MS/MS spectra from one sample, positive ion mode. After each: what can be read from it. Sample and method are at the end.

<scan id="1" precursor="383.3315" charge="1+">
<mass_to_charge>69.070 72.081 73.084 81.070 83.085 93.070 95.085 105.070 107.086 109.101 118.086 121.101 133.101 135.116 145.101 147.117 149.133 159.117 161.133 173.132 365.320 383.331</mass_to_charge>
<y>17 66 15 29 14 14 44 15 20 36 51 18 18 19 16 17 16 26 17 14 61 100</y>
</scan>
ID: Ion formula probably C27H43O+. Retention time: 8.1 min.
Annotated peaks: 69.070 C5H9+; 81.070 C6H9+; 83.085 C6H11+; 93.070 C7H9+; 95.085 C7H11+; 105.070 C8H9+; 107.086 C8H11+; 109.101 C8H13+; 145.101 C11H13+; 147.117 C11H15+; 149.133 C11H17+; 159.117 C12H15+; 161.133 C12H17+; 173.132 C13H17+; 365.320 C27H41+ loss of H2O; 383.331 C27H43O+ precursor

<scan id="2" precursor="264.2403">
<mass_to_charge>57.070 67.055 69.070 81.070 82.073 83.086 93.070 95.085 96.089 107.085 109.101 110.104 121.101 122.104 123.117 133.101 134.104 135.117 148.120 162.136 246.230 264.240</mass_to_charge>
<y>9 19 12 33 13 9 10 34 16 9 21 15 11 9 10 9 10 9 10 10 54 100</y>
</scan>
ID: Ion formula C18H31O+; adduct and structure open. Class: Fatty Acyls. The selected precursor is its M+1 isotope peak. Retention time: 7.9 min.

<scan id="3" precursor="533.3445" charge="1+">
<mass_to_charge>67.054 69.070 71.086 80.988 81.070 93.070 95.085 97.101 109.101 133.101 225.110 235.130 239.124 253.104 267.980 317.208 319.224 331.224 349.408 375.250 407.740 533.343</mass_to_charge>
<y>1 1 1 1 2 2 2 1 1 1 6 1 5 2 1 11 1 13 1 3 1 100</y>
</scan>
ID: Ion formula probably C29H50NaO7+. This ion alone may not settle the call. Retention time: 8.0 min.
Annotated peaks: 67.054 C5H7+; 69.070 C5H9+; 71.086 C5H11+; 81.070 C6H9+; 93.070 C7H9+; 95.085 C7H11+; 97.101 C7H13+; 109.101 C8H13+; 225.110 C10H18NaO4+; 235.130 C12H20NaO3+; 239.124 C11H20NaO4+; 253.104 C11H18NaO5+; 317.208 C18H30NaO3+; 319.224 C18H32NaO3+; 331.224 C19H32NaO3+; 375.250 C21H36NaO4+; 533.343 C29H50NaO7+ precursor

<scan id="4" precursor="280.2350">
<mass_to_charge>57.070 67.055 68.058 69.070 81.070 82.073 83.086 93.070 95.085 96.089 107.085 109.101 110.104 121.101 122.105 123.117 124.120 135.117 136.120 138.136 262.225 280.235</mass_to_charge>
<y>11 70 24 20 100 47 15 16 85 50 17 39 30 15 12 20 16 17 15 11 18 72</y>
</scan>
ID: Ion formula C18H31O2+; adduct and structure open. Class: Fatty Acyls. The selected precursor is its M+1 isotope peak. Retention time: 8.0 min.

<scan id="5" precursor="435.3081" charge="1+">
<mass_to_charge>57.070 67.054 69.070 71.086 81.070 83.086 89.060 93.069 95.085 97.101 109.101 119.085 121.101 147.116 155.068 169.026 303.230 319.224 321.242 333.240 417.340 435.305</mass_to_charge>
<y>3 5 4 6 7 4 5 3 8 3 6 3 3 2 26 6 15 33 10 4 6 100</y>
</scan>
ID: Fragments with one fitting formula: 109.101 C8H13+, 97.101 C7H13+, 95.085 C7H11+, 93.069 C7H9+, 89.060 C4H9O2+, 83.086 C6H11+, 81.070 C6H9+, 71.086 C5H11+, 69.070 C5H9+, 67.054 C5H7+, 57.070 C4H9+. Candidate ion formulas, none certain: C24H44NaO5+, score 0.15. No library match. Retention time: 8.0 min.

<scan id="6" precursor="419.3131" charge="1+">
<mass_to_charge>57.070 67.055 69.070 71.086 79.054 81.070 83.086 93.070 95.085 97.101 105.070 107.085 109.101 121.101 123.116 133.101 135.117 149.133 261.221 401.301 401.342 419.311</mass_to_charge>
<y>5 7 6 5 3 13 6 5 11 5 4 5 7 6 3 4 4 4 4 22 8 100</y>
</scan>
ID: C24H44NaO4+; most likely C24H44O4 as [M+Na]+. No structure assigned. Retention time: 8.0 min.
Annotated peaks: 57.070 C4H9+; 67.055 C5H7+; 69.070 C5H9+; 71.086 C5H11+; 79.054 C6H7+; 81.070 C6H9+; 83.086 C6H11+; 93.070 C7H9+; 95.085 C7H11+; 97.101 C7H13+; 105.070 C8H9+; 107.085 C8H11+; 109.101 C8H13+; 123.116 C9H15+; 149.133 C11H17+; 261.221 C18H29O+; 419.311 C24H44NaO4+ precursor

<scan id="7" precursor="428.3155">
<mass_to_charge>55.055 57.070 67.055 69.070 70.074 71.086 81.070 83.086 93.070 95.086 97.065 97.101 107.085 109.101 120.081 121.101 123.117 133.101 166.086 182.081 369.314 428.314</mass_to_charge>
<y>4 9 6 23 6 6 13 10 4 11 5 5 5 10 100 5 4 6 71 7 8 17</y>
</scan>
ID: C27H42NO3+; most likely C27H41NO3 as [M+H]+. No structure assigned. Class: Carboxylic acids and derivatives. Retention time: 7.9 min.
Annotated peaks: 55.055 C4H7+; 57.070 C4H9+; 67.055 C5H7+; 69.070 C5H9+; 71.086 C5H11+; 81.070 C6H9+; 83.086 C6H11+; 93.070 C7H9+; 95.086 C7H11+; 97.065 C6H9O+; 97.101 C7H13+; 107.085 C8H11+; 109.101 C8H13+; 120.081 C8H10N+; 123.117 C9H15+; 166.086 C9H12NO2+; 182.081 C9H12NO3+; 369.314 C26H41O+ loss of CHNO2; 428.314 C27H42NO3+ precursor

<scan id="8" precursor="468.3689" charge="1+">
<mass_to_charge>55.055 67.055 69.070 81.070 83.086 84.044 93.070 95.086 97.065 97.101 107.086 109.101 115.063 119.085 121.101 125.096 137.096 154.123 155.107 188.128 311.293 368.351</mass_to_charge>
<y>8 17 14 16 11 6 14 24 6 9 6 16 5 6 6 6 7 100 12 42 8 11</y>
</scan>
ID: Candidate ion formulas, none certain: C27H50NO5+, score 0.79. Assuming C27H50NO5+: assigned ions: 368.351 C23H46NO2+, 188.128 C9H18NO3+, 155.107 C9H15O2+, 154.123 C9H16NO+, 137.096 C9H13O+, 125.096 C8H13O+, 119.085 C9H11+, 109.101 C8H13+, 107.086 C8H11+, 97.101 C7H13+, 97.065 C6H9O+, 95.086 C7H11+, 93.070 C7H9+, 83.086 C6H11+, 81.070 C6H9+, 69.070 C5H9+, 67.055 C5H7+, 55.055 C4H7+. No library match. Retention time: 8.1 min.

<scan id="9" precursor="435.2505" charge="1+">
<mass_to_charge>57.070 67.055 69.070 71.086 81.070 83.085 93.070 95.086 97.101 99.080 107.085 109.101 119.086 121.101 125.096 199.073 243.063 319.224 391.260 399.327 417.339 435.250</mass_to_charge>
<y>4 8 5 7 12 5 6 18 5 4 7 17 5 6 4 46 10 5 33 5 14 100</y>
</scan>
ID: Neutral losses: CO2 to 391.260. Fragments with one fitting formula: 125.096 C8H13O+, 119.086 C9H11+, 109.101 C8H13+, 107.085 C8H11+, 99.080 C6H11O+, 97.101 C7H13+, 95.086 C7H11+, 93.070 C7H9+, 83.085 C6H11+, 81.070 C6H9+, 71.086 C5H11+, 69.070 C5H9+, 67.055 C5H7+, 57.070 C4H9+. Candidate ion formulas, none certain: C21H40O7P+, score 0.40; C26H36NaO4+, score 0.08. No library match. Retention time: 8.1 min.

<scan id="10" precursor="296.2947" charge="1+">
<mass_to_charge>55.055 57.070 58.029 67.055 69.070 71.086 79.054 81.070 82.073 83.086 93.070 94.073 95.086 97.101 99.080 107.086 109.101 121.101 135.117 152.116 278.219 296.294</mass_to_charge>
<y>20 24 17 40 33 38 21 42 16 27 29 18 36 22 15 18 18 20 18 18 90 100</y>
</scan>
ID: Ion formula probably C19H38NO+. Retention time: 8.1 min.
Annotated peaks: 55.055 C4H7+; 57.070 C4H9+; 58.029 C2H4NO+; 67.055 C5H7+; 69.070 C5H9+; 71.086 C5H11+; 79.054 C6H7+; 81.070 C6H9+; 83.086 C6H11+; 93.070 C7H9+; 95.086 C7H11+; 97.101 C7H13+; 99.080 C6H11O+; 107.086 C8H11+; 109.101 C8H13+; 296.294 C19H38NO+ precursor

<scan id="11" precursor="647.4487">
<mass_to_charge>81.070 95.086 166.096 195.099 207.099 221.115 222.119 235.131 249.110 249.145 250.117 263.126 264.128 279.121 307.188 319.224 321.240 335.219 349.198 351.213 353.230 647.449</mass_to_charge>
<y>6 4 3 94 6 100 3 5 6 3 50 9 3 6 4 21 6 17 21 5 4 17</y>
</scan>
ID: Ion formula probably C36H64NaO8+. This ion alone may not settle the call. Retention time: 8.1 min.
Annotated peaks: 81.070 C6H9+; 195.099 C9H16NaO3+; 207.099 C10H16NaO3+; 221.115 C11H18NaO3+; 235.131 C12H20NaO3+; 249.110 C12H18NaO4+; 263.126 C13H20NaO4+; 279.121 C13H20NaO5+; 319.224 C18H32NaO3+; 321.240 C18H34NaO3+; 335.219 C18H32NaO4+; 349.198 C18H30NaO5+; 353.230 C18H34NaO5+; 647.449 C36H64NaO8+ precursor

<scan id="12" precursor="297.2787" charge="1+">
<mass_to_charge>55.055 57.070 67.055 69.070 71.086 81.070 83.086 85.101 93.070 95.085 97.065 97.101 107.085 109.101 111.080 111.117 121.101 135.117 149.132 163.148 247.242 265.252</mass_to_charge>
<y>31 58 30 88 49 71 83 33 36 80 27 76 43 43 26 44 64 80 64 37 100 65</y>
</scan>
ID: A weak lead: FA 18:1 methyl ester, C19H36O2, [M+H]+. Retention time: 8.0 min.
Annotated peaks: 55.055 C4H7+; 57.070 C4H9+; 67.055 C5H7+; 69.070 C5H9+; 71.086 C5H11+; 81.070 C6H9+; 83.086 C6H11+; 85.101 C6H13+; 93.070 C7H9+; 95.085 C7H11+; 97.065 C6H9O+; 97.101 C7H13+; 107.085 C8H11+; 109.101 C8H13+; 111.080 C7H11O+; 111.117 C8H15+; 149.132 C11H17+; 163.148 C12H19+; 247.242 C18H31+ loss of CH6O2; 265.252 C18H33O+ loss of CH4O

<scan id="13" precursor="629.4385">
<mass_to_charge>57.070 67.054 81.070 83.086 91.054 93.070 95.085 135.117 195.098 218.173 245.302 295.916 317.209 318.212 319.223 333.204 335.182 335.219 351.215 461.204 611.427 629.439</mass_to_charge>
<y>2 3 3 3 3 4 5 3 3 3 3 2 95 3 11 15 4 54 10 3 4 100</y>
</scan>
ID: C36H62NaO7+; most likely C36H62O7 as [M+Na]+. No structure assigned. Class: Fatty Acyls. Retention time: 8.1 min.
Annotated peaks: 95.085 C7H11+; 317.209 C18H30NaO3+; 319.223 C18H32NaO3+; 333.204 C18H30NaO4+; 335.182 C17H28NaO5+; 335.219 C18H32NaO4+; 351.215 C18H32NaO5+; 611.427 C36H60NaO6+ loss of H2O; 629.439 C36H62NaO7+ precursor

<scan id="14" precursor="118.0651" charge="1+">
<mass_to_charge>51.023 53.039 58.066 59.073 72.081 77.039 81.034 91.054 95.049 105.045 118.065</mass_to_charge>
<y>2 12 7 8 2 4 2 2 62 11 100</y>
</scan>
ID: Ion formula probably C8H8N+. Retention time: 8.0 min.

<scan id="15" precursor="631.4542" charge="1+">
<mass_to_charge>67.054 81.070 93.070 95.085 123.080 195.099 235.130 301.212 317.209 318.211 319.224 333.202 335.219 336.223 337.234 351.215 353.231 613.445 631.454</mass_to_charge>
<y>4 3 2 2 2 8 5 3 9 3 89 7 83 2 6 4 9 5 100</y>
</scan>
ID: C36H64NaO7+; most likely C36H64O7 as [M+Na]+. No structure assigned. Retention time: 8.1 min.
Annotated peaks: 67.054 C5H7+; 195.099 C9H16NaO3+; 235.130 C12H20NaO3+; 317.209 C18H30NaO3+; 319.224 C18H32NaO3+; 333.202 C18H30NaO4+; 335.219 C18H32NaO4+; 337.234 C18H34NaO4+; 351.215 C18H32NaO5+; 353.231 C20H33O5+; 613.445 C36H62NaO6+ loss of H2O; 631.454 C36H64NaO7+ precursor

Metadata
Source given for the study: environmental samples
MS platform: Q Exactive
Run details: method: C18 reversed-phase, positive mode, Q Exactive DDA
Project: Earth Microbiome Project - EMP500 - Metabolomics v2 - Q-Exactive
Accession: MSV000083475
